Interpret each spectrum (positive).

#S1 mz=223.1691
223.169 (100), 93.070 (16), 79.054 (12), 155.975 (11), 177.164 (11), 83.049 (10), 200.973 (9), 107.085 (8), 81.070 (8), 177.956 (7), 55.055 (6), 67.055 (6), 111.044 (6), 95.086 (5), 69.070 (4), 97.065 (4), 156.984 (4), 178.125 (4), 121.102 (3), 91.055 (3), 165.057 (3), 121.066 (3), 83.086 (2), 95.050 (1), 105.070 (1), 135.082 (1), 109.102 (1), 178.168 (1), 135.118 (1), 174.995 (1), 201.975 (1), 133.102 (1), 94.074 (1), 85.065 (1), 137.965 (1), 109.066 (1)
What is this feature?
Ion C14H23O2+, likely [M+H]+ of C14H22O2; structure open. Elutes at 3.5 min.
Peaks: m/z 55.055 C4H7+ (C10H16O2 lost) | m/z 67.055 C5H7+ (C9H16O2 lost) | m/z 69.070 C5H9+ (C9H14O2 lost) | m/z 79.054 C6H7+ (C8H16O2 lost) | m/z 81.070 C6H9+ (C8H14O2 lost) | m/z 83.049 C5H7O+ (C9H16O lost) | m/z 83.086 C6H11+ (C8H12O2 lost) | m/z 85.065 C5H9O+ (C9H14O lost) | m/z 91.055 C7H7+ (C7H16O2 lost) | m/z 93.070 C7H9+ (C7H14O2 lost) | m/z 95.050 C6H7O+ (C8H16O lost) | m/z 95.086 C7H11+ (C7H12O2 lost) | m/z 97.065 C6H9O+ (C8H14O lost) | m/z 105.070 C8H9+ (C6H14O2 lost) | m/z 107.085 C8H11+ (C6H12O2 lost) | m/z 109.102 C8H13+ (C6H10O2 lost) | m/z 111.044 C6H7O2+ (C8H16 lost) | m/z 121.102 C9H13+ (C5H10O2 lost) | m/z 133.102 C10H13+ (C4H10O2 lost) | m/z 135.082 C9H11O+ (C5H12O lost) | m/z 135.118 C10H15+ (C4H8O2 lost) | m/z 177.164 C13H21+ (CH2O2 lost) | m/z 223.169 precursor

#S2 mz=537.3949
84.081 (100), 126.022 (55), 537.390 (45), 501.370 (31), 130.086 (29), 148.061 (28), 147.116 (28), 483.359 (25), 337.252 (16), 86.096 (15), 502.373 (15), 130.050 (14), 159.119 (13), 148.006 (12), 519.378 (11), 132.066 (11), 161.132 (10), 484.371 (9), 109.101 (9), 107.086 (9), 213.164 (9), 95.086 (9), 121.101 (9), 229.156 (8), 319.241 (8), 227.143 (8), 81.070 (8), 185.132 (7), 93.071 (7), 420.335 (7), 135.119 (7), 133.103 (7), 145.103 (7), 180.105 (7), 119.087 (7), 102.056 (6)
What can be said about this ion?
Ion formula probably C30H53N2O6+. Elutes at 3.5 min.
Peaks: m/z 81.070 C6H9+ | m/z 84.081 C5H10N+ | m/z 86.096 C5H12N+ | m/z 93.071 C7H9+ | m/z 95.086 C7H11+ | m/z 102.056 C4H8NO2+ | m/z 107.086 C8H11+ | m/z 109.101 C8H13+ | m/z 121.101 C9H13+ | m/z 130.050 C5H8NO3+ | m/z 130.086 C6H12NO2+ | m/z 132.066 C5H10NO3+ | m/z 147.116 C11H15+ | m/z 148.061 C5H10NO4+ | m/z 161.132 C12H17+ | m/z 185.132 C14H17+ | m/z 213.164 C16H21+ | m/z 227.143 C16H19O+ | m/z 229.156 C11H21N2O3+ | m/z 483.359 C30H47N2O3+ (3 H2O lost) | m/z 501.370 C30H49N2O4+ (2 H2O lost) | m/z 519.378 C30H51N2O5+ (H2O lost) | m/z 537.390 precursor
Possible structures for C30H52N2O6 [M+H]+ (probability): 7% Lys-CA, CC(CCC(=O)NC(CCCCN)C(=O)O)C1CCC2C3C(O)CC4CC(O)CCC4(C)C3CC(O)C12C | 7% Lys-bMCA, CC(CCC(=O)NC(CCCCN)C(=O)O)C1CCC2C3C(O)C(O)C4CC(O)CCC4(C)C3CCC12C (in silico) | 86% none of these

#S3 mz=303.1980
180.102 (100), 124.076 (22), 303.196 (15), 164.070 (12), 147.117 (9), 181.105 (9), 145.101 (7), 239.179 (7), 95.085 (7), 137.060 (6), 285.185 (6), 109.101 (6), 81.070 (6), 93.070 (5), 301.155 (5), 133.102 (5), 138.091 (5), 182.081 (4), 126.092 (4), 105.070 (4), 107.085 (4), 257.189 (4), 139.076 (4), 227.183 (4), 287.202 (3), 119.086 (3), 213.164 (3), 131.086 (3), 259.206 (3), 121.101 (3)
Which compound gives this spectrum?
Ion formula probably C19H27O3+. This scan alone may not settle the call. Much of the strong signal is not assigned to this ion. Elutes at 3.5 min.

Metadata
Organism: Mus musculus
Instrument: Q-Exactive
Preparation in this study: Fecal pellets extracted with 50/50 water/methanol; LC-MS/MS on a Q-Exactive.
Setting: On counter
Medium: high-fat diet
Extract: 50/50 water/methanol
Cage: 4
Time: collection 9
Dose: 8 weeks
Treatment: room air control
Latitude and longitude as deposited: 32.84 N, 117.26 W
Genotype: LDLR knockout
Material: feces
Project: Mouse Fecal Metabolites
